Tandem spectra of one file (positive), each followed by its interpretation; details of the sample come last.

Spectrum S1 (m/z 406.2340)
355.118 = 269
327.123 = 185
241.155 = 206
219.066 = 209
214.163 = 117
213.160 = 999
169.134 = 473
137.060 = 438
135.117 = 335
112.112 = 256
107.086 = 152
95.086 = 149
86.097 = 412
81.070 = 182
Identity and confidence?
C21H32N3O5+; most likely C21H31N3O5 as [M+H]+. No structure assigned. Estimated probability 0.74. Retention 184 s.
Peaks: 81.070: C6H9+; 86.097: C5H12N+; 95.086: C7H11+; 107.086: C8H11+; 112.112: C7H14N+; 135.117: C10H15+; 137.060: C8H9O2+; 169.134: C9H17N2O+; 213.160: C11H21N2O2+ (loss of C10H11NO3); 219.066: C12H11O4+ (loss of C9H21N3O); 241.155: C12H21N2O3+ (loss of C9H11NO2)

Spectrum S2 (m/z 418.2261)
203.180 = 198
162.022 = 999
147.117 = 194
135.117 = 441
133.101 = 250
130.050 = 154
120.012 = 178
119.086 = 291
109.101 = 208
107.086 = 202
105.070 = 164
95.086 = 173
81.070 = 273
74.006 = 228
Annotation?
C20H36NO6S+; most likely C20H35NO6S as [M+H]+. No structure assigned. Estimated probability 0.89. Retention 186 s.
Ranked candidates for C20H35NO6S [M+H]+: CC(=O)NC(CS(=O)CC=C(C)CCC=C(C)CCC(O)C(C)(C)O)C(=O)O (in silico): 15%; other: 85%
Peaks: 74.006: C2H4NS+; 81.070: C6H9+; 95.086: C7H11+; 105.070: C8H9+; 107.086: C8H11+; 109.101: C8H13+; 119.086: C9H11+; 120.012: C3H6NO2S+; 130.050: C5H8NO3+; 133.101: C10H13+; 135.117: C10H15+; 147.117: C11H15+; 162.022: C5H8NO3S+; 203.180: C15H23+

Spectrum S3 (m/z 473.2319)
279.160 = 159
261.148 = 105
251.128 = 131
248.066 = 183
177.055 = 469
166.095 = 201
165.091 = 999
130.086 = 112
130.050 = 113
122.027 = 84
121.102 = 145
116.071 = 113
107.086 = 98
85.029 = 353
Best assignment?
Ion formula probably C22H37N2O7S+. This scan alone may not settle the call. Estimated probability 0.76. Retention 186 s.
Peaks: 85.029: C4H5O2+; 107.086: C8H11+; 116.071: C5H10NO2+; 121.102: C9H13+; 122.027: C3H8NO2S+; 130.050: C5H8NO3+; 130.086: C6H12NO2+; 165.091: C10H13O2+; 177.055: C10H9O3+; 248.066: C17H12S+•; 251.128: C14H19O4+; 261.148: C16H21O3+; 279.160: C16H23O4+ (loss of C6H14N2O3S)

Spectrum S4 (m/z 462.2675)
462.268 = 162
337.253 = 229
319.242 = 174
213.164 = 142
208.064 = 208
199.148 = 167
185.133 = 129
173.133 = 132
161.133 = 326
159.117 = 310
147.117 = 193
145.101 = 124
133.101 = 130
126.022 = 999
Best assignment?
Ion formula probably C26H40NO4S+. Estimated probability 0.64. Retention 188 s.
Peaks: 126.022: C2H8NO3S+; 133.101: C10H13+; 145.101: C11H13+; 147.117: C11H15+; 159.117: C12H15+; 161.133: C12H17+; 173.133: C13H17+; 185.133: C14H17+; 199.148: C15H19+; 208.064: C7H14NO4S+; 213.164: C16H21+; 319.242: C24H31+ (loss of C2H9NO4S); 337.253: C24H33O+ (loss of C2H7NO3S); 462.268: C26H40NO4S+ precursor

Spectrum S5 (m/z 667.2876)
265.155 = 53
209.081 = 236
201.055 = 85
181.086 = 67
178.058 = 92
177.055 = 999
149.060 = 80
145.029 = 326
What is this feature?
Ion formula probably C35H43N2O11+. Estimated probability 0.75. Retention 188 s.
Peaks: 145.029: C9H5O2+; 149.060: C9H9O2+; 177.055: C10H9O3+; 181.086: C10H13O3+; 201.055: C12H9O3+; 209.081: C11H13O4+; 265.155: C14H21N2O3+

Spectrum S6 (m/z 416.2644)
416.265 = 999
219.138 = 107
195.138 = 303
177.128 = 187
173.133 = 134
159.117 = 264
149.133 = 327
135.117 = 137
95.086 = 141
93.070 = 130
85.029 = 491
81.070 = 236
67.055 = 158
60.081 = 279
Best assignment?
C21H38NO7+; most likely C21H37NO7 as [M+H]+. No structure assigned. Likely class: Fatty Acyls. Estimated probability 0.96. Retention 191 s.
Peaks: 60.081: C3H10N+; 67.055: C5H7+; 81.070: C6H9+; 85.029: C4H5O2+; 93.070: C7H9+; 95.086: C7H11+; 135.117: C10H15+; 149.133: C11H17+; 159.117: C12H15+; 173.133: C13H17+; 177.128: C12H17O+; 195.138: C12H19O2+; 219.138: C14H19O2+ (loss of C7H19NO5); 416.265: C21H38NO7+ precursor

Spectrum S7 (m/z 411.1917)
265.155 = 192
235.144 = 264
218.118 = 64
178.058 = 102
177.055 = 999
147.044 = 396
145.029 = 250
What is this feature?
[M+H]+ of C23H26N2O5, probably COc1cc(C=CC(=O)NCCCCNC(=O)C=Cc2ccc(O)cc2)ccc1O. Likely class: Cinnamic acids and derivatives. Estimated probability 0.72. Retention 192 s.
Ranked candidates for C23H26N2O5 [M+H]+: COc1cc(C=CC(=O)NCCCCNC(=O)C=Cc2ccc(O)cc2)ccc1O: 72%; Coumaroyl feruloylputrescine, COc1cc(C=CC(=O)N(CCCCN)C(=O)C=Cc2ccc(O)cc2)ccc1O: 4%; other: 24%
Peaks: 145.029: C9H5O2+; 147.044: C9H7O2+ coumaroyl acylium; 177.055: C10H9O3+ feruloyl acylium; 218.118: C13H16NO2+ (piece *CCCCNC(=O)C=Cc1ccc(O)cc1); 235.144: C13H19N2O2+ (piece *NCCCCNC(=O)C=Cc1ccc(O)cc1); 265.155: C14H21N2O3+ (loss of C9H6O2)

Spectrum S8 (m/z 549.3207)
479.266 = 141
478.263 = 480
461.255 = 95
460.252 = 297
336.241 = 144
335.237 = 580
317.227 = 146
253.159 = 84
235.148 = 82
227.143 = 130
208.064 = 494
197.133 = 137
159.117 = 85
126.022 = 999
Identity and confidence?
Ion formula probably C26H49N2O8S+. Likely class: Steroids and steroid derivatives. This scan alone may not settle the call. Estimated probability 0.71. Retention 192 s.
Peaks: 126.022: C2H8NO3S+; 159.117: C12H15+; 197.133: C15H17+; 208.064: C7H14NO4S+; 227.143: C16H19O+; 317.227: C16H33N2O2S+; 460.252: C26H38NO4S+ (loss of H11NO4); 478.263: C26H40NO5S+ (loss of H9NO3)

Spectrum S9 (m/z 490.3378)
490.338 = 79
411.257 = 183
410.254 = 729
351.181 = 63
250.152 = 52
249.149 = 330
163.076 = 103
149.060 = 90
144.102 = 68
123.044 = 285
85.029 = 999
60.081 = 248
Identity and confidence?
Tentatively the lipid CAR 18:1;O4 (C25H47NO8, [M+H]+). Estimated probability 0.88. Retention 193 s.
Peaks: 60.081: C3H10N+; 85.029: C4H5O2+; 123.044: C7H7O2+; 144.102: C7H14NO2+; 149.060: C9H9O2+; 163.076: C10H11O2+; 249.149: C15H21O3+; 410.254: C22H36NO6+ (loss of C3H12O2); 490.338: C25H48NO8+ precursor

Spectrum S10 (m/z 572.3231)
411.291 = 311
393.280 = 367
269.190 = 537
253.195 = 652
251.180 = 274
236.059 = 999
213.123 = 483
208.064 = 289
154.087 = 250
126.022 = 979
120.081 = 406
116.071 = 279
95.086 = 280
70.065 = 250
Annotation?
Small ions: 154.087 C8H12NO2+, 120.081 C8H10N+, 116.071 C5H10NO2+, 95.086 C7H11+, 70.065 C4H8N+. Formula: undetermined. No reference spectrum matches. Retention 194 s.

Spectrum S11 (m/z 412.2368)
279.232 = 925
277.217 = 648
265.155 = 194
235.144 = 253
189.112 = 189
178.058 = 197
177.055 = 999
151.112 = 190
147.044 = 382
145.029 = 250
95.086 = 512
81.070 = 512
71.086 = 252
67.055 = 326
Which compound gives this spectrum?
C18H38NO7S+; most likely C18H34O7S as [M+NH4]+. No structure assigned. Estimated probability 0.82. Retention 194 s.
Peaks: 67.055: C5H7+; 71.086: C5H11+; 81.070: C6H9+; 95.086: C7H11+; 145.029: C9H5O2+; 147.044: C9H7O2+; 151.112: C10H15O+; 177.055: C10H9O3+; 189.112: C9H17O4+

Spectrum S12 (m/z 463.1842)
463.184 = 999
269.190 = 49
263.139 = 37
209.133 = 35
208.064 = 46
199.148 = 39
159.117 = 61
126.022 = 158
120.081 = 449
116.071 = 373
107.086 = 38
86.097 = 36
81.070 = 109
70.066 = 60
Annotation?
[M+Na]+ of C24H28N2O6, probably Diferuloyl putrescine, COc1cc(C=CC(=O)NCCCCNC(=O)C=Cc2ccc(O)c(OC)c2)ccc1O. Likely class: Cinnamic acids and derivatives. Another ion of the same compound would help confirm this. Estimated probability 0.86. Retention 195 s.
Peaks: 70.066: C4H8N+; 81.070: C6H9+; 86.097: C5H12N+; 107.086: C8H11+; 116.071: C5H10NO2+; 120.081: C8H10N+; 159.117: C12H15+; 199.148: C15H19+; 208.064: C13H8N2O+•; 209.133: C16H17+; 263.139: C14H19N2O3+ (piece *NCCCCNC(=O)C=Cc1ccc(O)c(OC)c1); 269.190: C19H25O+ (loss of C5H3N2NaO5); 463.184: C24H28N2NaO6+ precursor

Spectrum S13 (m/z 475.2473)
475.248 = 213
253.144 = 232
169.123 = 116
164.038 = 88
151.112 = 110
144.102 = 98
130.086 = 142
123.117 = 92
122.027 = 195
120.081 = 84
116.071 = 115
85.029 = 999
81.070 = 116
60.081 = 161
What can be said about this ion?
C22H39N2O7S+; most likely C22H38N2O7S as [M+H]+. No structure assigned. Estimated probability 0.78. Retention 196 s.
Ranked candidates for C22H38N2O7S [M+H]+: CCCCCC=CC(CC(=O)OC(CC(=O)[O-])C[N+](C)(C)C)SCC(NC(C)=O)C(=O)O (in silico): 15%; other: 85%
Peaks: 60.081: C3H10N+; 81.070: C6H9+; 85.029: C4H5O2+; 116.071: C5H10NO2+; 120.081: C8H10N+; 122.027: C3H8NO2S+; 123.117: C9H15+; 130.086: C6H12NO2+; 144.102: C7H14NO2+; 151.112: C10H15O+; 164.038: C5H10NO3S+; 169.123: C10H17O2+; 253.144: C14H21O4+; 475.248: C22H39N2O7S+ precursor

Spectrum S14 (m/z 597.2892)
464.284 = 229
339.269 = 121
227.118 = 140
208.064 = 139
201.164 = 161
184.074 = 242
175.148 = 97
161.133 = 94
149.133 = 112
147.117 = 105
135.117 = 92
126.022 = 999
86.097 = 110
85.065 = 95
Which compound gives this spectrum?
Tentatively Taurochenodeoxycholic acid 3-sulfate, CC(CCC(=O)NCCS(=O)(=O)O)C1CCC2C3C(O)CC4CC(OS(=O)(=O)O)CCC4(C)C3CCC12C or a related isomer (C26H45NO9S2, [M+NH4]+). This scan alone may not settle the call. Estimated probability 0.69. Retention 196 s.
Ranked candidates for C26H45NO9S2 [M+NH4]+: Taurochenodeoxycholic acid 3-sulfate, CC(CCC(=O)NCCS(=O)(=O)O)C1CCC2C3C(O)CC4CC(OS(=O)(=O)O)CCC4(C)C3CCC12C: 24%; Taurochenodeoxycholic acid 7-sulfate, CC(CCC(=O)NCCS(=O)(=O)O)C1CCC2C3C(OS(=O)(=O)O)CC4CC(O)CCC4(C)C3CCC12C: 8%; taurodeoxycholic acid 3-sulfate, CC(CCC(=O)NCCS(=O)(=O)O)C1CCC2C3CCC4CC(OS(=O)(=O)O)CCC4(C)C3CC(O)C12C: 3%; other: 65%
Peaks: 85.065: C5H9O+; 86.097: C5H12N+; 126.022: C2H8NO3S+; 135.117: C10H15+; 147.117: C11H15+; 149.133: C11H17+; 161.133: C12H17+; 175.148: C13H19+; 184.074: C9H12O4+•; 201.164: C15H21+; 208.064: C7H14NO4S+; 227.118: C14H15N2O+; 339.269: C24H35O+

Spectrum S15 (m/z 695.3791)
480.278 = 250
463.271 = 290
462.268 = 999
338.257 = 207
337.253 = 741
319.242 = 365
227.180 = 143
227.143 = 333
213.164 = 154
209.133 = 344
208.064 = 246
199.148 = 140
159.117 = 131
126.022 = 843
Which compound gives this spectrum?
Ion formula C32H59N2O12S+; adduct and structure open. Estimated probability 0.93. Retention 197 s.
Peaks: 126.022: C2H8NO3S+; 159.117: C12H15+; 199.148: C15H19+; 208.064: C7H14NO4S+; 213.164: C16H21+; 227.143: C16H19O+; 227.180: C17H23+

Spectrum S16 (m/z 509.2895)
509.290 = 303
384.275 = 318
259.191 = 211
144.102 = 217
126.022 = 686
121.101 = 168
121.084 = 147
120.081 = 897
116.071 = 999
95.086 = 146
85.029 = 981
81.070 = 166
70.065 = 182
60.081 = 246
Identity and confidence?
C23H45N2O8S+; most likely C23H44N2O8S as [M+H]+. No structure assigned. Estimated probability 0.75. Retention 197 s.
Ranked candidates for C23H44N2O8S [M+H]+: C[N+](C)(C)CC(CC(=O)[O-])OC(=O)CCCCCCCCCCCCC(=O)NCCS(=O)(=O)O (in silico): 19%; other: 81%
Peaks: 60.081: C3H10N+; 70.065: C4H8N+; 81.070: C6H9+; 85.029: C4H5O2+; 95.086: C7H11+; 116.071: C5H10NO2+; 120.081: C8H10N+; 121.101: C9H13+; 126.022: C2H8NO3S+; 144.102: C7H14NO2+; 259.191: C14H27O4+; 384.275: C21H38NO5+ (loss of C2H7NO3S); 509.290: C23H45N2O8S+ precursor

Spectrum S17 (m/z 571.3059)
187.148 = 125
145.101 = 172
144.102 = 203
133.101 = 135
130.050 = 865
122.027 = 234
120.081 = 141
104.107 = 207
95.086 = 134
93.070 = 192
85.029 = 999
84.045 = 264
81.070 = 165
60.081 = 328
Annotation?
Small ions: 145.101 C11H13+, 144.102 C7H14NO2+, 133.101 C10H13+, 130.050 C5H8NO3+, 120.081 C8H10N+, 104.107 C5H14NO+, 95.086 C7H11+, 93.070 C7H9+, 85.029 C4H5O2+, 84.045 C4H6NO+, 81.070 C6H9+, 60.081 C3H10N+. Candidate ion formulas, none certain: C28H47N2O8S+ (100% of fragment height). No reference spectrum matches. Retention 198 s.

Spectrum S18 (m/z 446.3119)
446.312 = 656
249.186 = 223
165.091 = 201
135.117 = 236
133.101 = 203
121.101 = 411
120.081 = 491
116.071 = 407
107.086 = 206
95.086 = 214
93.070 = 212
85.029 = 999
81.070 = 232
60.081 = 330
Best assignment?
Ion formula probably C23H44NO7+. Another ion of the same compound would help confirm this. Estimated probability 0.77. Retention 198 s.
Peaks: 60.081: C3H10N+; 81.070: C6H9+; 85.029: C4H5O2+; 93.070: C7H9+; 95.086: C7H11+; 107.086: C8H11+; 116.071: C5H10NO2+; 120.081: C8H10N+; 121.101: C9H13+; 133.101: C10H13+; 135.117: C10H15+; 165.091: C10H13O2+; 446.312: C23H44NO7+ precursor

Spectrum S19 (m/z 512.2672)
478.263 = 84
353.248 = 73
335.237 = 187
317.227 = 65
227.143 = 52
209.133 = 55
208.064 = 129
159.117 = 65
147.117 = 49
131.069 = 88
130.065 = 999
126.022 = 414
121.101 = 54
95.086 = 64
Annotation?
Ion formula probably C26H42NO7S+. This scan alone may not settle the call. Estimated probability 0.71. Retention 201 s.
Peaks: 95.086: C7H11+; 121.101: C9H13+; 126.022: C2H8NO3S+; 130.065: C9H8N+; 147.117: C11H15+; 159.117: C12H15+; 208.064: C7H14NO4S+; 209.133: C16H17+; 227.143: C16H19O+; 317.227: C24H29+ (loss of C2H13NO7S); 335.237: C24H31O+ (loss of C2H11NO6S); 353.248: C24H33O2+ (loss of C2H9NO5S)

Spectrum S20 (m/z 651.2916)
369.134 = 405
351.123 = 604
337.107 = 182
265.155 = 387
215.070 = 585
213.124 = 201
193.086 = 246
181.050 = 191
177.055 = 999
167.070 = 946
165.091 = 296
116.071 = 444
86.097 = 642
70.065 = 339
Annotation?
Ion formula probably C35H43N2O10+. This scan alone may not settle the call. Estimated probability 0.74. Retention 201 s.
Peaks: 70.065: C4H8N+; 86.097: C5H12N+; 116.071: C5H10NO2+; 165.091: C10H13O2+; 167.070: C9H11O3+; 177.055: C10H9O3+; 181.050: C9H9O4+; 193.086: C11H13O3+; 213.124: C10H17N2O3+; 215.070: C13H11O3+; 265.155: C14H21N2O3+; 337.107: C20H17O5+; 351.123: C21H19O5+; 369.134: C21H21O6+

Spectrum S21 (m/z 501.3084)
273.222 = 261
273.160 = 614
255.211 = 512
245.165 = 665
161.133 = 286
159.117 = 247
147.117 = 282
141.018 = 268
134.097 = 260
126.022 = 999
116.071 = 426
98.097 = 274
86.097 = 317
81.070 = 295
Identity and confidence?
C27H41N4O5+; most likely C27H40N4O5 as [M+H]+. No structure assigned. This scan alone may not settle the call. Estimated probability 0.72. Retention 204 s.
Peaks: 81.070: C6H9+; 86.097: C5H12N+; 98.097: C6H12N+; 116.071: C5H10NO2+; 134.097: C9H12N+; 141.018: C6H5O4+; 147.117: C11H15+; 159.117: C12H15+; 161.133: C12H17+; 245.165: C15H21N2O+; 255.211: C19H27+; 273.160: C16H21N2O2+; 273.222: C19H29O+

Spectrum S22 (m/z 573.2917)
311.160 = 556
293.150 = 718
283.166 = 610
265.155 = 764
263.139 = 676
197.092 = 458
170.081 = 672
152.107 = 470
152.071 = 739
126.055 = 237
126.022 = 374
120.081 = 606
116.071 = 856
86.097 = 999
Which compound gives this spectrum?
Ion formula probably C29H41N4O8+. Another ion of the same compound would help confirm this. Estimated probability 0.66. Retention 204 s.
Peaks: 86.097: C5H12N+; 116.071: C5H10NO2+; 120.081: C8H10N+; 126.055: C6H8NO2+; 152.071: C8H10NO2+; 152.107: C9H14NO+; 170.081: C8H12NO3+; 197.092: C9H13N2O3+; 263.139: C14H19N2O3+; 265.155: C14H21N2O3+; 283.166: C14H23N2O4+; 293.150: C15H21N2O4+; 311.160: C15H23N2O5+

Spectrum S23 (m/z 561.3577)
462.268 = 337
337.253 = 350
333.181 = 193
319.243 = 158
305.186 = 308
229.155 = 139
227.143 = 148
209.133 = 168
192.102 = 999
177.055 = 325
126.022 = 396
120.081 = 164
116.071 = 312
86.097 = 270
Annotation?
Ion formula probably C28H53N2O7S+. This spectrum alone may not be enough to confirm it. Estimated probability 0.65. Retention 206 s.
Peaks: 86.097: C5H12N+; 116.071: C5H10NO2+; 120.081: C8H10N+; 126.022: C2H8NO3S+; 177.055: C10H9O3+; 192.102: C11H14NO2+; 227.143: C16H19O+; 229.155: C11H21N2O3+; 305.186: C17H25N2O3+; 337.253: C16H37N2O3S+; 462.268: C26H40NO4S+ (loss of C2H13NO3)

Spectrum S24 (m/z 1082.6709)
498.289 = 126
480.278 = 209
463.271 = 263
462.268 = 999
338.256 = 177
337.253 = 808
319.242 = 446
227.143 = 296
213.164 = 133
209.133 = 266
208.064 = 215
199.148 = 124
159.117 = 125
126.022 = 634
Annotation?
Small ions: 159.117 C12H15+. Formula: undetermined. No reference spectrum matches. Retention 207 s.

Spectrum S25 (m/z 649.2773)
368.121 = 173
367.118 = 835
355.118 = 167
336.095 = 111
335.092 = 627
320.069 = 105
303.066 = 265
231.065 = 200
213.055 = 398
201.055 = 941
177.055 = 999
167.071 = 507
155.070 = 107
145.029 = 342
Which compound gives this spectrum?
C35H41N2O10+; most likely C35H40N2O10 as [M+H]+. No structure assigned. Estimated probability 0.84. Retention 208 s.
Ranked candidates for C35H40N2O10 [M+H]+: COc1cc(C=CC(=O)NCCCCNC(=O)C=Cc2cc(OC)c3c(c2)C(CO)C(c2cc(OC)c(O)c(OC)c2)O3)ccc1O (in silico): 10%; other: 90%
Peaks: 145.029: C9H5O2+; 155.070: C8H11O3+; 167.071: C9H11O3+; 177.055: C10H9O3+; 201.055: C12H9O3+; 213.055: C13H9O3+; 231.065: C13H11O4+; 303.066: C19H11O4+; 320.069: C19H12O5+•; 335.092: C20H15O5+; 355.118: C20H19O6+; 367.118: C21H19O6+

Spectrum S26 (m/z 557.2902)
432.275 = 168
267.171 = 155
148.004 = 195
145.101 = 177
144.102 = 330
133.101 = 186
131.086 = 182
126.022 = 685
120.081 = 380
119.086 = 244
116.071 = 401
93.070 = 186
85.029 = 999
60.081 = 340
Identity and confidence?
Ion formula probably C27H45N2O8S+. Estimated probability 0.69. Retention 209 s.
Ranked candidates for C27H44N2O8S [M+H]+: C[N+](C)(C)CC(CC(=O)[O-])OC(=O)CCCCC=CCC=CCC=CCC=CCC(=O)NCCS(=O)(=O)O (in silico): 12%; other: 88%
Peaks: 60.081: C3H10N+; 85.029: C4H5O2+; 93.070: C7H9+; 116.071: C5H10NO2+; 119.086: C9H11+; 120.081: C8H10N+; 126.022: C2H8NO3S+; 131.086: C10H11+; 133.101: C10H13+; 144.102: C7H14NO2+; 145.101: C11H13+; 267.171: C14H23N2O3+; 432.275: C25H38NO5+ (loss of C2H7NO3S)

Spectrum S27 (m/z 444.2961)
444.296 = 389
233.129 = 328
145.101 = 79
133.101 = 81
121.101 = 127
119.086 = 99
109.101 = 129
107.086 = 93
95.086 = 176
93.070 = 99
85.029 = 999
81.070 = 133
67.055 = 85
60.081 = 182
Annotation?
C23H42NO7+; most likely C23H41NO7 as [M+H]+. No structure assigned. Estimated probability 0.93. Retention 210 s.
Peaks: 60.081: C3H10N+; 67.055: C5H7+; 81.070: C6H9+; 85.029: C4H5O2+; 93.070: C7H9+; 95.086: C7H11+; 107.086: C8H11+; 109.101: C8H13+; 119.086: C9H11+; 121.101: C9H13+; 133.101: C10H13+; 145.101: C11H13+; 444.296: C23H42NO7+ precursor

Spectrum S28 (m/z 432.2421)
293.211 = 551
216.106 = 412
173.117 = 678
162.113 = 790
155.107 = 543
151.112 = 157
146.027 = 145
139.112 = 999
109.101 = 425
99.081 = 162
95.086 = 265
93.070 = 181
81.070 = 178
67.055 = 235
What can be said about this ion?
Ion formula probably C21H38NO6S+. This scan alone may not settle the call. Estimated probability 0.72. Retention 211 s.
Peaks: 67.055: C5H7+; 81.070: C6H9+; 93.070: C7H9+; 95.086: C7H11+; 99.081: C6H11O+; 109.101: C8H13+; 139.112: C9H15O+; 146.027: C5H8NO2S+; 151.112: C10H15O+; 155.107: C9H15O2+; 162.113: C7H16NO3+; 173.117: C9H17O3+; 216.106: C10H18NO2S+; 293.211: C18H29O3+ (loss of C3H9NO3S)

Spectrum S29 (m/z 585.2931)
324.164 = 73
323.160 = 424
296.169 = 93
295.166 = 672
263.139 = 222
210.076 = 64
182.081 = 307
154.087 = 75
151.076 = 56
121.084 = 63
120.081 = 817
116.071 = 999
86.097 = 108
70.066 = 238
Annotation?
C30H41N4O8+; most likely C30H40N4O8 as [M+H]+. No structure assigned. Likely class: Carboxylic acids and derivatives. Estimated probability 0.86. Retention 213 s.
Peaks: 70.066: C4H8N+; 86.097: C5H12N+; 116.071: C5H10NO2+; 120.081: C8H10N+; 151.076: C9H11O2+; 154.087: C8H12NO2+; 182.081: C9H12NO3+; 210.076: C10H12NO4+; 263.139: C14H19N2O3+; 295.166: C15H23N2O4+; 323.160: C16H23N2O5+

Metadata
Species: Mus musculus
Mass spectrometer: Q Exactive
Study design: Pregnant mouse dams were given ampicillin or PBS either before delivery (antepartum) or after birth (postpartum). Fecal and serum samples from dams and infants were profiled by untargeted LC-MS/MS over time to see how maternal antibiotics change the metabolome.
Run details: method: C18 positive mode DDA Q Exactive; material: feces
Dataset: Maternal Infant Mouse Antibiotics
Tags: antibiotics, milk
